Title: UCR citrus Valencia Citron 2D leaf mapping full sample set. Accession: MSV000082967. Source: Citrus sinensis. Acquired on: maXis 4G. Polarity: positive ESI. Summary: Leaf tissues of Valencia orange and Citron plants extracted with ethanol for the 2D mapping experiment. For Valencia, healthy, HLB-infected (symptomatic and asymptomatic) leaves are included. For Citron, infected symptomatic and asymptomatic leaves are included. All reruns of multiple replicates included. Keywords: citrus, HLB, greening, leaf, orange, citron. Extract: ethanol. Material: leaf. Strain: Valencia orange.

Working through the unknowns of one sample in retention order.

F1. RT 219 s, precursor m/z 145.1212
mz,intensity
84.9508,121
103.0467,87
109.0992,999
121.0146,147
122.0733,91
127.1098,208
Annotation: Tentative composition C8H17O2+. A better scan would help confirm this.

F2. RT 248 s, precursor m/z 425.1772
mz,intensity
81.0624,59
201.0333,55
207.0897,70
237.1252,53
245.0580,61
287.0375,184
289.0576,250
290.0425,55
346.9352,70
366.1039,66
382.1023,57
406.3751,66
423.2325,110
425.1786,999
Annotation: Losses from the precursor: C3H9N to 366.1039. No formula scored well. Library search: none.

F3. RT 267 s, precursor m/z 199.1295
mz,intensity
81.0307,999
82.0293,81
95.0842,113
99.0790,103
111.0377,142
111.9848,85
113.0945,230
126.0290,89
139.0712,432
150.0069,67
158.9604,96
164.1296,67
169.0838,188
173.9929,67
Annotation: No formula scored well. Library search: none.

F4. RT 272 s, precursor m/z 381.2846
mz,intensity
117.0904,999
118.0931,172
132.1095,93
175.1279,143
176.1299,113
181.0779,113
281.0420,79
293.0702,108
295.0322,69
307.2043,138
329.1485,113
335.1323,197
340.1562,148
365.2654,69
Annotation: Tentative composition C19H41O7+. Much of the strong signal is not assigned to this ion.

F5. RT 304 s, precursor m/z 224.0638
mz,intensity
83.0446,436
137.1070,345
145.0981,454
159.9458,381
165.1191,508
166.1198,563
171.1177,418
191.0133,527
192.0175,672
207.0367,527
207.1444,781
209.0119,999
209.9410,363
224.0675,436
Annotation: Losses from the precursor: NH3 to 207.0367, C2H8NO4P to 83.0446. No formula scored well. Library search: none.

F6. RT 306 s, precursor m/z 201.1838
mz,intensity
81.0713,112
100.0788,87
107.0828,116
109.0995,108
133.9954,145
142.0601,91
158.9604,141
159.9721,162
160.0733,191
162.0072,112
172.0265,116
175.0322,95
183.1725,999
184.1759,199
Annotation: Tentative composition C12H25O2+.

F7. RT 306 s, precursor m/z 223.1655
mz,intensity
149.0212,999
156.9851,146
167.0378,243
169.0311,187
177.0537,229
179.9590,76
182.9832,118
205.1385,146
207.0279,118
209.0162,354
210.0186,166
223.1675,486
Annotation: The ion is C12H24NaO2+. Another ion of the same compound would help confirm this. Much of the strong signal is not assigned to this ion.

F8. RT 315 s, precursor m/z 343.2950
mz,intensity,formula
202.1013,48,
240.2329,999,C15H30NO+
241.2358,212,
270.0424,42,
271.0193,40,
282.0847,53,
285.0681,38,
297.0791,53,
299.0889,124,
307.8961,49,
311.0951,59,
313.0703,59,
321.1385,48,
343.2910,94,C19H39N2O3+ (precursor)
Annotation: Tentative composition C19H39N2O3+. Class: Carboxylic acids and derivatives.

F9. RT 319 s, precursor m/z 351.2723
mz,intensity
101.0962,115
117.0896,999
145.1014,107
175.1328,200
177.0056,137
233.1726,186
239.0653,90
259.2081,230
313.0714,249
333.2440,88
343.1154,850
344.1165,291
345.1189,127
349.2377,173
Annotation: Tentative composition C18H39O6+. A better scan would help confirm this.

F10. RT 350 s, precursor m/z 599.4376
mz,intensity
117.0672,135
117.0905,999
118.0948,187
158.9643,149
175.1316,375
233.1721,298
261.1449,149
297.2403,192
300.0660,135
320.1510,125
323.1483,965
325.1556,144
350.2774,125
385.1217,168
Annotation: Tentative composition C30H63O11+.

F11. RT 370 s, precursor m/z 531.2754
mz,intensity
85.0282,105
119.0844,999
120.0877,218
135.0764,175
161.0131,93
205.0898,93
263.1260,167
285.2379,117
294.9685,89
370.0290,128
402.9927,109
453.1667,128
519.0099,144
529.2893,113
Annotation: Small ions: 85.0282 C4H5O2+. No formula scored well. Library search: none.

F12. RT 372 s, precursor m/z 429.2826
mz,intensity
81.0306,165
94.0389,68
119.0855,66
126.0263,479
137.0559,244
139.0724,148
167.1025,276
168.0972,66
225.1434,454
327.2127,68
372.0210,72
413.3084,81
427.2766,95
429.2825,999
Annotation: Small ions: 119.0855 C9H11+. No formula scored well. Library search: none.

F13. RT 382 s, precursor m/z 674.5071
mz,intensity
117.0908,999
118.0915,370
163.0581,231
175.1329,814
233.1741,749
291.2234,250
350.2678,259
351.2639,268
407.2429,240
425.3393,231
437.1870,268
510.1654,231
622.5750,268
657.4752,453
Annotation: Tentative composition C33H72NO12+. Another ion of the same compound would help confirm this.

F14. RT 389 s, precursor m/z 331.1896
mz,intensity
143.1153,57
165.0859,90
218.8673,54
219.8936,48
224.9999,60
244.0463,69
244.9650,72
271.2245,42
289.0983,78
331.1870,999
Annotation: Tentative composition C18H28NaO4+. Another ion of the same compound would help confirm this.

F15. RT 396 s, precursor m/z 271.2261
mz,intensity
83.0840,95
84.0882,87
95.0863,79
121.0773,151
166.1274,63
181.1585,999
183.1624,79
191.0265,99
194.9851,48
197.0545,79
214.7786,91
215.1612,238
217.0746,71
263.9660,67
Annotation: Small ions: 95.0863 C7H11+, 83.0840 C6H11+. Formula candidates: C16H31O3+ (32% of fragment height). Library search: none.

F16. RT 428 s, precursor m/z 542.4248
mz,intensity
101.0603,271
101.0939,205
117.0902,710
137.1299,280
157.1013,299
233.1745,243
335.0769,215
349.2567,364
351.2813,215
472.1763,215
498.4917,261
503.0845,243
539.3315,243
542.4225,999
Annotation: Tentative composition C27H60NO9+. Another ion of the same compound would help confirm this.

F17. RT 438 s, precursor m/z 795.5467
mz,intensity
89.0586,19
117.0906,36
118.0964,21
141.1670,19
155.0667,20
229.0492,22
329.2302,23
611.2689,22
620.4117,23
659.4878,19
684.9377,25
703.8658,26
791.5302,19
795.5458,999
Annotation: Tentative composition C39H80NaO14+. Another ion of the same compound would help confirm this.

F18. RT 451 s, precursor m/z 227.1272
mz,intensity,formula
89.0590,153,C4H9O2+
90.0640,78,
90.9714,78,
91.0511,86,
93.0688,153,C7H9+
105.0440,107,
119.0416,71,
121.0638,999,C8H9O+
122.0636,200,
133.0842,128,C6H13O3+ loss of C6H6O
139.0751,153,C8H11O2+ loss of C4H8O2
144.0145,75,
165.0984,282,
194.1284,68,
Annotation: Tentative composition C12H19O4+.

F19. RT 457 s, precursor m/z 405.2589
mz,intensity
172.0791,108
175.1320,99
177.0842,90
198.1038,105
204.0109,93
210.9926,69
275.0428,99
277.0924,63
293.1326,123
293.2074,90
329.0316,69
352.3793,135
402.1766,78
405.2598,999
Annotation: Tentative composition C22H38NaO5+. Another ion of the same compound would help confirm this.

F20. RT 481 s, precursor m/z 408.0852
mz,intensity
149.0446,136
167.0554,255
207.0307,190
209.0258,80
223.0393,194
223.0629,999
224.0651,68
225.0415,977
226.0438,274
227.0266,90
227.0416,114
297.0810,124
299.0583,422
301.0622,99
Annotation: Likely siloxane background ion.

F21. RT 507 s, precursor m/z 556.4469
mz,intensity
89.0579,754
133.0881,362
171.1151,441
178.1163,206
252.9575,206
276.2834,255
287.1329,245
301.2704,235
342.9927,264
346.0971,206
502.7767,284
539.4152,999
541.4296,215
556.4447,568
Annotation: Tentative composition C28H62NO9+. A better scan would help confirm this. Much of the strong signal is not assigned to this ion.

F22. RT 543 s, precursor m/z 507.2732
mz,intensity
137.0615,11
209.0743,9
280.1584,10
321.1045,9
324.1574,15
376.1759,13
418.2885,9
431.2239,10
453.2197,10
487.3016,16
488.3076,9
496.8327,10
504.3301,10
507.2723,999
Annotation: Tentative composition C29H40NaO6+. Another ion of the same compound would help confirm this.

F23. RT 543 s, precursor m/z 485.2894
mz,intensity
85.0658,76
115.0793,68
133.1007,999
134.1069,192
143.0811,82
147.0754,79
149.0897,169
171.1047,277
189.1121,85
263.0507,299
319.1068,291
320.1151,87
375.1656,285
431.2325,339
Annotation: Likely CCCc1ccc(C2OC(C(O)CO)C3OC(c4ccc(CCC)cc4)OC(CCC)C3O2)cc1 (C29H40O6, [M+H]+). Much of the strong signal is not assigned to this ion.

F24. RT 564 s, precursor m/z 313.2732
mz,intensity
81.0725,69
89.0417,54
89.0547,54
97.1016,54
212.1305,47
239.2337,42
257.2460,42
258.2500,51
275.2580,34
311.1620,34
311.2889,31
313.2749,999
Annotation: Tentative composition C19H37O3+.

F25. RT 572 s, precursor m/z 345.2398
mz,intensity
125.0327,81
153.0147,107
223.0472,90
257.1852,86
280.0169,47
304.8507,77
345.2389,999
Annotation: The ion is C20H34NaO3+. Another ion of the same compound would help confirm this.

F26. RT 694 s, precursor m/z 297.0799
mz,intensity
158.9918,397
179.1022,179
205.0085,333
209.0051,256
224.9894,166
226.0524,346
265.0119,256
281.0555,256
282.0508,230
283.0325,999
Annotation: Likely siloxane background ion. A better scan would help confirm this.

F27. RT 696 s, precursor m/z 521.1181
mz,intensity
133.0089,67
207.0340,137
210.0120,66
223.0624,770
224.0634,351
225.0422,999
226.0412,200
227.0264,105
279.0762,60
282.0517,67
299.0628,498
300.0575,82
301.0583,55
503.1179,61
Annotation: Likely siloxane background ion.

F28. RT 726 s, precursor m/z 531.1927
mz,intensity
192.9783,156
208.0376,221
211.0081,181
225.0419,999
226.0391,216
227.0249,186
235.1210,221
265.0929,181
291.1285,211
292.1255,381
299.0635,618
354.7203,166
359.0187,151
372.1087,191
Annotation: Likely siloxane background ion. A better scan would help confirm this.

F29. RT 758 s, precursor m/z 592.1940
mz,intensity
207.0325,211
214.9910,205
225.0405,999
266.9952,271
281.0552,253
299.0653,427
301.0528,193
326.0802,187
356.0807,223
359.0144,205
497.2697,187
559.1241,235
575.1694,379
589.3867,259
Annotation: Losses from the precursor: NH3 to 575.1694. No formula scored well. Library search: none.
